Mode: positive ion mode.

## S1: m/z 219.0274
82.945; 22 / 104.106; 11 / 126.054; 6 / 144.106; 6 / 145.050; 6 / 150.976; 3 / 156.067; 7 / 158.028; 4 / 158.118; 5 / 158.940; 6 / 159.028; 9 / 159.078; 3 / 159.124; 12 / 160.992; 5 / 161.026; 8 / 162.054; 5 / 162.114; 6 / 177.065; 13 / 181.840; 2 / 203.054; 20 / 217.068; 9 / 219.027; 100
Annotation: Unknown. Retention time: 0.3 min.

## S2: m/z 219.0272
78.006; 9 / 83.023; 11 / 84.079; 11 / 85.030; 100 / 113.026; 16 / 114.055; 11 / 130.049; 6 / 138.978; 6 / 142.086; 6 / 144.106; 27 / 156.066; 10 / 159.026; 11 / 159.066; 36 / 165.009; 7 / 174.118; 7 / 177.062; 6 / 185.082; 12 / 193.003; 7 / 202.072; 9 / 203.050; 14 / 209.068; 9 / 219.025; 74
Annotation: Low-mass fragments fit 114.055 C5H8NO2+. Retention time: 0.3 min.

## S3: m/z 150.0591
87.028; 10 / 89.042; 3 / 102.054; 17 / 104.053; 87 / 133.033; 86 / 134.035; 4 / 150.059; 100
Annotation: Tentative composition C5H12NO2S+. This scan alone may not settle the call. (p = 0.71). Retention time: 0.4 min.
Peaks:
- 150.059: C5H12NO2S+ (precursor)
- 133.033: C5H9O2S+ loss of NH3
- 104.053: C4H10NS+ loss of CH2O2
Chance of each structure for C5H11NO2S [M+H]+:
- Methionine, CSCCC(N)C(=O)O (0.22)
- other (0.78)

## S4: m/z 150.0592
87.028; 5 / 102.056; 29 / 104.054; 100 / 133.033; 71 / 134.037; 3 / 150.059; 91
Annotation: Precursor loses NH3 to 133.033, CH2O2 to 104.054, CH4S to 102.056. Low-mass fragments fit 102.056 C4H8NO2+. Retention time: 0.4 min.

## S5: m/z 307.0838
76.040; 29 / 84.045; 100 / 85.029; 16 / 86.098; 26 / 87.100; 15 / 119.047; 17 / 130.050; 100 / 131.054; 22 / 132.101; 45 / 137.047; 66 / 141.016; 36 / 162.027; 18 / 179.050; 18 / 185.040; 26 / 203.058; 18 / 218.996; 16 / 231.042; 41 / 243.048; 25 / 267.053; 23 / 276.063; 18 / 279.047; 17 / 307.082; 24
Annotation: Low-mass fragments fit 137.047 C5H5N4O+, 85.029 C4H5O2+, 84.045 C4H6NO+, 76.040 C2H6NO2+. Often a marker: 84.045 (glutamate or glutamine fragment); isomers are possible. Retention time: 0.5 min.

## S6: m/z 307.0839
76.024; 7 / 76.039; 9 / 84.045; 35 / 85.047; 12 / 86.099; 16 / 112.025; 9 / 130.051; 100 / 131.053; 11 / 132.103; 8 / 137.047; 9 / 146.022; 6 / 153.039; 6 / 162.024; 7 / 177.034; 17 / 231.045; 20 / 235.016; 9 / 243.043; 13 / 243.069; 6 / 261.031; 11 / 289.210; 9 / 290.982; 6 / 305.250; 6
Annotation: Low-mass fragments fit 84.045 C4H6NO+, 76.039 C2H6NO2+. Often a marker: 84.045 (glutamate or glutamine fragment); isomers are possible. Retention time: 0.5 min.

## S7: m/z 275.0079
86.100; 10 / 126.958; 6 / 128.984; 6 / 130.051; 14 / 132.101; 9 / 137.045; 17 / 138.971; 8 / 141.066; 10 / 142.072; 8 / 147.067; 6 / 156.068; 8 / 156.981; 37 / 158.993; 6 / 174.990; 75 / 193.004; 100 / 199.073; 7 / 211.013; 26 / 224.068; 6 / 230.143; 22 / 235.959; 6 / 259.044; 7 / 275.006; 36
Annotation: Reads as metal adduct ion. This scan alone may not settle the call. (p = 0.83). Retention time: 0.5 min.

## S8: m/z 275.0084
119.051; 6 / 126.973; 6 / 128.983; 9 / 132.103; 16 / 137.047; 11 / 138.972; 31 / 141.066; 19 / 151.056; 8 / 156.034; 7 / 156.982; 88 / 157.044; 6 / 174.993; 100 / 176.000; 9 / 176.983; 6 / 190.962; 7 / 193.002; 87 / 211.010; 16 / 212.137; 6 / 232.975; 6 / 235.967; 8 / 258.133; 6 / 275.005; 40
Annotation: Reads as metal adduct ion. (p = 0.84). Retention time: 0.5 min.

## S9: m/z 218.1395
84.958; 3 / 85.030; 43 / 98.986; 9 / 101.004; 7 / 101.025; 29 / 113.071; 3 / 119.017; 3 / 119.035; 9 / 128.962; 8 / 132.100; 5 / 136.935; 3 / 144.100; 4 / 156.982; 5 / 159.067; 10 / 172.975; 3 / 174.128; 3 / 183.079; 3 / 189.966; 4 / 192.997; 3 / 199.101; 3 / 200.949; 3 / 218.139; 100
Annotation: Tentative composition C10H20NO4+. (p = 0.84). Retention time: 0.5 min.
Peaks:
- 218.139: C10H20NO4+ (precursor)
- 159.067: C7H11O4+ loss of C3H9N
- 119.035: C4H7O4+ loss of C6H13N
- 101.025: C4H5O3+
- 85.030: C4H5O2+

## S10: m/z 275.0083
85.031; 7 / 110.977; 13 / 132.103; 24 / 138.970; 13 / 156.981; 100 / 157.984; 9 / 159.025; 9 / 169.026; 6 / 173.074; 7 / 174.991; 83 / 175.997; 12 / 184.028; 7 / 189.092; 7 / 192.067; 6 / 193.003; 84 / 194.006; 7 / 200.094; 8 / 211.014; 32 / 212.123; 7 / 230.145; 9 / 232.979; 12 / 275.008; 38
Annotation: Reads as metal adduct ion. This scan alone may not settle the call. (p = 0.83). Retention time: 0.6 min.

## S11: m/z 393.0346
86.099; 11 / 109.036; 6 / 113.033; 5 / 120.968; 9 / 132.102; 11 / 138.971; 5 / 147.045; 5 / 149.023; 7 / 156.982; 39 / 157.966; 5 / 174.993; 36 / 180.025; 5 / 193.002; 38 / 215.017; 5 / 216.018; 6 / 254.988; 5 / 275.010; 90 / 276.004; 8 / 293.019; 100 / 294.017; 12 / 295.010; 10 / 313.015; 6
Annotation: Reads as metal adduct ion. (p = 0.52). Retention time: 0.6 min.

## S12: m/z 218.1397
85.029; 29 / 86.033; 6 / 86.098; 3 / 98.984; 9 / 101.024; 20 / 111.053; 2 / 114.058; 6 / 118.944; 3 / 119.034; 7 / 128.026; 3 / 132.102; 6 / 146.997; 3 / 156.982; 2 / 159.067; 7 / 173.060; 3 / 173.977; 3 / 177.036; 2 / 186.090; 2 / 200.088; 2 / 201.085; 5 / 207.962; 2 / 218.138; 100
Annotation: Precursor loses C3H9N to 159.067. Low-mass fragments fit 101.024 C4H5O3+, 85.029 C4H5O2+. Retention time: 0.6 min.

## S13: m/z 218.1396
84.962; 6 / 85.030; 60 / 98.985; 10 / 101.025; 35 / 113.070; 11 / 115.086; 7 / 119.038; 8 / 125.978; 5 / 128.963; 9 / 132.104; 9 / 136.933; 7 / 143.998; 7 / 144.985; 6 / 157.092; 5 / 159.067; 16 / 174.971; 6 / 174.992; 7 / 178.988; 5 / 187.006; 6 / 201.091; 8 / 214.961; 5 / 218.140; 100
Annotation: The ion is C10H20NO4+. This scan alone may not settle the call. (p = 0.96). Retention time: 0.6 min.
Peaks:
- 218.140: C10H20NO4+ (precursor)
- 159.067: C7H11O4+ loss of C3H9N
- 101.025: C4H5O3+
- 85.030: C4H5O2+

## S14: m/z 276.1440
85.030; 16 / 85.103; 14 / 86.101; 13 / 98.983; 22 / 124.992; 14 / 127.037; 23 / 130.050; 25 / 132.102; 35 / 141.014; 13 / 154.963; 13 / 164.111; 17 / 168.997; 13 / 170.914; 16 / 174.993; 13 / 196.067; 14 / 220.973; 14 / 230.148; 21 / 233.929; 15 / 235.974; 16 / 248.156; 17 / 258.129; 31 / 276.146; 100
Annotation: Tentative composition C12H22NO6+. Much of the strong signal is not assigned to this ion. Retention time: 0.6 min.

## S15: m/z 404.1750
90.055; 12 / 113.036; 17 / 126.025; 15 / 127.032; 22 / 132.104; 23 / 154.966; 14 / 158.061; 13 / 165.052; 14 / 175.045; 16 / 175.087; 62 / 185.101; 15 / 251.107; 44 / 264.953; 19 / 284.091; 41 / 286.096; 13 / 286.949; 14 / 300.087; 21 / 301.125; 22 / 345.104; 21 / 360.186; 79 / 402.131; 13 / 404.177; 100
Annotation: Precursor loses CO2 to 360.186, C3H9N to 345.104. Retention time: 0.6 min.

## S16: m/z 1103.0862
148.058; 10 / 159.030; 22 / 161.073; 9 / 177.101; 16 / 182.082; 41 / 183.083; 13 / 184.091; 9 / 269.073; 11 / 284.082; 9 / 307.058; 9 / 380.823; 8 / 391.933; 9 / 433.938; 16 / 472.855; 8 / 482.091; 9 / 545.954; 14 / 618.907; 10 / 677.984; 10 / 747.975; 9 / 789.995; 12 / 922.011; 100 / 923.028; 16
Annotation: Precursor loses C6H12O6 to 923.028. Low-mass fragments fit 159.030 C6H7O5+. Retention time: 0.7 min.

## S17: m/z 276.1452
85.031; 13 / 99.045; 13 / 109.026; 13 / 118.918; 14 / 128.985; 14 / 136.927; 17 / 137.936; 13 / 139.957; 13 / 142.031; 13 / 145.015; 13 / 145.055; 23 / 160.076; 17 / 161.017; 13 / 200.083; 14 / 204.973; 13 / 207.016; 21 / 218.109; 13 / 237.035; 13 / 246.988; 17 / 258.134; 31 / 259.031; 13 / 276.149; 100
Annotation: Low-mass fragments fit 99.045 C5H7O2+. Retention time: 0.7 min.

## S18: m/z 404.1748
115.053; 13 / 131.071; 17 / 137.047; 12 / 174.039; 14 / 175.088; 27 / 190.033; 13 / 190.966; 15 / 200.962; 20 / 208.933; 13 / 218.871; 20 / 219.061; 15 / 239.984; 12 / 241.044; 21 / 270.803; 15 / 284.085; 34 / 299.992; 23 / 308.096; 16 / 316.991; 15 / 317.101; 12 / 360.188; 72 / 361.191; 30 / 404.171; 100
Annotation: Precursor loses CO2 to 360.188. Low-mass fragments fit 131.071 C6H11O3+. Retention time: 0.7 min.

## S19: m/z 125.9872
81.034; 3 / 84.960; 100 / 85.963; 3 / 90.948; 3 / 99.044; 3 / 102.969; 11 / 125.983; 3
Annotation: Probably not a sample metabolite as such: magnesium adduct ion, MgC3H4NOS+. (p = 0.61). Retention time: 0.7 min.

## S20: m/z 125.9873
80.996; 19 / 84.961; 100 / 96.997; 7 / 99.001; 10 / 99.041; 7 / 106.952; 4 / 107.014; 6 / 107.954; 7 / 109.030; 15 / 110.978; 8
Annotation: Probably not a sample metabolite as such: magnesium adduct ion, MgC3H4NOS+. (p = 0.61). Retention time: 0.8 min.

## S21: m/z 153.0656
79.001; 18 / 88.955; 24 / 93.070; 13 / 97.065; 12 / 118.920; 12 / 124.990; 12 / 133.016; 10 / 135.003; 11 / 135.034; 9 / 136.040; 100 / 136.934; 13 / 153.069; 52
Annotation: Precursor loses NH3 to 136.040. Candidate ion formulas, none certain: C7H9N2O2+ (37% of fragment height). The first would be C7H8N2O2 as [M+H]+. Under C7H9N2O2+: main product ions: 136.040 C7H6NO2+, 97.065 C6H9O+. Retention time: 0.8 min.

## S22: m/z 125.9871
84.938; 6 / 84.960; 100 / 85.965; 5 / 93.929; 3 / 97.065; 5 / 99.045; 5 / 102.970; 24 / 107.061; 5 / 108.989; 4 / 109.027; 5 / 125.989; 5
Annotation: Probably not a sample metabolite as such: magnesium adduct ion, MgC3H4NOS+. (p = 0.61). Retention time: 0.8 min.

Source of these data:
Organism or sample type: Mus musculus
MS platform: maXis 4G
Preparation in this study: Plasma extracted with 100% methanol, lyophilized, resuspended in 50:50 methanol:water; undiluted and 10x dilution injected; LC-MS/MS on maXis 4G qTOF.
Dose: undiluted
Setting: specific-pathogen-free
Material: peripheral blood plasma
Extract: methanol
Dataset: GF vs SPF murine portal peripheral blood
